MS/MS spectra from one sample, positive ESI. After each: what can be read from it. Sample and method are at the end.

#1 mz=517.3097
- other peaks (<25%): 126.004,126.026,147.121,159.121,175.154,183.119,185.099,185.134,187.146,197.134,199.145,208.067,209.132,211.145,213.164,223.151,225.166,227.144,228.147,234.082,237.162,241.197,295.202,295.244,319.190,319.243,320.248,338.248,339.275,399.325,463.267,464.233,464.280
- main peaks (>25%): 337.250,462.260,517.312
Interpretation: Losses from the precursor: C6H12O6 to 337.250. Formula: undetermined. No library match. It comes off at 311 s.

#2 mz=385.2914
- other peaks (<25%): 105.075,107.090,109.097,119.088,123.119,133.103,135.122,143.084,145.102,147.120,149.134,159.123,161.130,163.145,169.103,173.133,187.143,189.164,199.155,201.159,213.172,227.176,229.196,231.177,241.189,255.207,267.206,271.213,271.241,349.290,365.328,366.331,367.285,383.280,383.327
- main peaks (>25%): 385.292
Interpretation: Fragments with one fitting formula: 149.134 C11H17+, 145.102 C11H13+. Formula: undetermined. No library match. It comes off at 327 s.

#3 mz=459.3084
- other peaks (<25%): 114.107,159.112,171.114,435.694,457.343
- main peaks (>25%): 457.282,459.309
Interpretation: Ion formula probably C28H43O5+. A better scan would help confirm this. It comes off at 349 s.

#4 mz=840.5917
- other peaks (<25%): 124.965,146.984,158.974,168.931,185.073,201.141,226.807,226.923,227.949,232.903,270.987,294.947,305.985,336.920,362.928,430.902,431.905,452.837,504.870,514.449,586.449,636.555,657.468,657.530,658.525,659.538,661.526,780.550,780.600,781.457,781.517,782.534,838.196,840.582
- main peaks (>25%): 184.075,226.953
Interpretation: Ion formula probably C48H84NNaO7P+. Likely class: Glycerophospholipids. A better scan would help confirm this. It comes off at 505 s.
Peak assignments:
  146.984 C4H4O4P+
  781.517 C45H75NaO7P+
  840.582 precursor

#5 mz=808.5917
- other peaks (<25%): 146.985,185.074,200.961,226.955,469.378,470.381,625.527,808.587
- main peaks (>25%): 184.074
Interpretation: Ion C46H83NO8P+, likely [M+H]+ of C46H82NO8P; structure open. Likely class: Glycerophospholipids. A better scan would help confirm this. It comes off at 527 s.
Peak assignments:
  146.985 C4H4O4P+
  469.378 C28H54O3P+
  470.381 C27H52NO5+
  808.587 precursor

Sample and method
Source given for the study: animalia
Instrument: maXis
Preparation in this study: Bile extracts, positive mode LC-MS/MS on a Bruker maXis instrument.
Method: positive mode LC-MS/MS, maXis
Material: bile
Data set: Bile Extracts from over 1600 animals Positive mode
